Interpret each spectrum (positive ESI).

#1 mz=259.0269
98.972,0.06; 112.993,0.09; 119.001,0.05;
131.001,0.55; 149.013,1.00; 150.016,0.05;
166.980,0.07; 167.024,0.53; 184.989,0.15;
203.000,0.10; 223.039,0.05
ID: Likely metal adduct ion. Confidence 0.82. Retention 5.5 min.

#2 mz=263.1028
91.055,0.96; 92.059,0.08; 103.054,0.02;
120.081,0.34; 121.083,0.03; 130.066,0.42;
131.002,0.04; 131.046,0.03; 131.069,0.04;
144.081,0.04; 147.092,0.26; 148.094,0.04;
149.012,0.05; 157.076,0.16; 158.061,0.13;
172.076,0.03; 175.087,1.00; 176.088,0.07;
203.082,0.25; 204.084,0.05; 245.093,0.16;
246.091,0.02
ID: Likely O=C(O)CC1NC(=O)C(Cc2ccccc2)NC1=O or a close isomer (C13H14N2O4, [M+H]+). Class: Carboxylic acids and derivatives. Confidence 0.71. Retention 1.9 min.
Candidates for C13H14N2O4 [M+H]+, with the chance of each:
  O=C(O)CC1NC(=O)C(Cc2ccccc2)NC1=O 0.71
  6-amino-3-benzyl-1,4-oxazocane-2,5,8-trione, NC1CC(=O)OC(=O)C(Cc2ccccc2)NC1=O 0.04
  something else 0.25
Peak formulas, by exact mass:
  91.055 C7H7+
  120.081 C8H10N+
  130.066 C9H8N+
  144.081 C10H10N+
  147.092 C9H11N2+
  157.076 C10H9N2+
  158.061 C10H8NO+
  175.087 C10H11N2O+ loss of C3H4O3
  203.082 C11H11N2O2+ loss of C2H4O2
  245.093 C13H13N2O3+ loss of H2O

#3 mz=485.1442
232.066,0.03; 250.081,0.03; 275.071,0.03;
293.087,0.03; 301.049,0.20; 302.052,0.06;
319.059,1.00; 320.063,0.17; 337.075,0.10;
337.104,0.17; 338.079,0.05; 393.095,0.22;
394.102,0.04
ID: Formula candidates: C17H29N2O12S+ (score 0.14, explains 100%). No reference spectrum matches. Retention 2.0 min.

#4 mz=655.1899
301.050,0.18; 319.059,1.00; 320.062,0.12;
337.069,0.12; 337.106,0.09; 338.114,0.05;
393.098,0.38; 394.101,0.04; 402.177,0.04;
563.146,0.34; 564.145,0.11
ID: Tentative composition C29H35O17+. This scan alone may not settle the call. Confidence 0.60. Retention 2.0 min.
Peak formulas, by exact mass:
  319.059 C19H11O5+
  337.069 C19H13O6+
  337.106 C20H17O5+

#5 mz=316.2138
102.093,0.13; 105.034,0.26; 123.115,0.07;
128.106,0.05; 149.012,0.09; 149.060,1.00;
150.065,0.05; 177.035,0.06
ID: Tentative composition C16H30NO5+. This scan alone may not settle the call. Confidence 0.83. Retention 2.5 min.
Peak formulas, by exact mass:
  105.034 C7H5O+
  128.106 C7H14NO+
  149.060 C9H9O2+

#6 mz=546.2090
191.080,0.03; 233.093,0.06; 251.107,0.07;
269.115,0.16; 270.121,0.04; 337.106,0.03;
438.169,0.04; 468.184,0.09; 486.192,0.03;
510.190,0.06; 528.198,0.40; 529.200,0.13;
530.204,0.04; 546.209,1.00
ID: Precursor loses H2O to 528.198, 2 H2O to 510.190. Formula candidates: C31H33NO6P+ (score 0.62, explains 95%). The first would be C31H32NO6P as [M+H]+. Assuming C31H33NO6P+: fragments: 528.198 C31H31NO5P+, 251.107 C17H15O2+, 233.093 C10H18O4P+. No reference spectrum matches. Retention 3.8 min.

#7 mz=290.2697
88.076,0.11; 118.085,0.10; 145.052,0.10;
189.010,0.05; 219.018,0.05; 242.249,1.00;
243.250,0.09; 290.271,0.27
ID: Likely formula C16H35NO3 ([M+H]+, ion C16H36NO3+). Class: Organonitrogen compounds. Confidence 0.80. Retention 5.8 min.
Candidates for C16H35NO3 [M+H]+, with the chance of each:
  N,N-bis(2-hydroxyethyl)dodecan-1-amine oxide, CCCCCCCCCCCC[N+]([O-])(CCO)CCO 0.46
  something else 0.54
Peak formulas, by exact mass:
  88.076 C4H10NO+
  118.085 C5H12NO2+
  242.249 C15H32NO+ loss of CH4O2
  290.271 C16H36NO3+ (precursor)

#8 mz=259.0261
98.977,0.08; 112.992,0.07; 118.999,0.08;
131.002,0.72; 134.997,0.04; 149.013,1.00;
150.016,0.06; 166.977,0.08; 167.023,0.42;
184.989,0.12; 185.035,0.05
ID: Likely metal adduct ion. Confidence 0.82. Retention 4.9 min.

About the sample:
Source given for the study: food fermentation metagenome
Mass spectrometer: maXis
Study design: Untargeted LC-MS/MS metabolomics of commercial and homemade fermented beverages and related liquid foods (beer, wine, kombucha, spirits, kefir and others) from the Global FoodOmics project. Samples differ by product type and there is no experimental intervention.
Preparation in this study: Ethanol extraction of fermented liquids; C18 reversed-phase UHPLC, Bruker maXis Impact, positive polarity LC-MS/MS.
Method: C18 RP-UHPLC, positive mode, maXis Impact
Setting: beverage
Material: Tequila
Extract: ethanol
Food ontology: agave sap
Study: GFOP - Food - Plate3 fermentedLQ
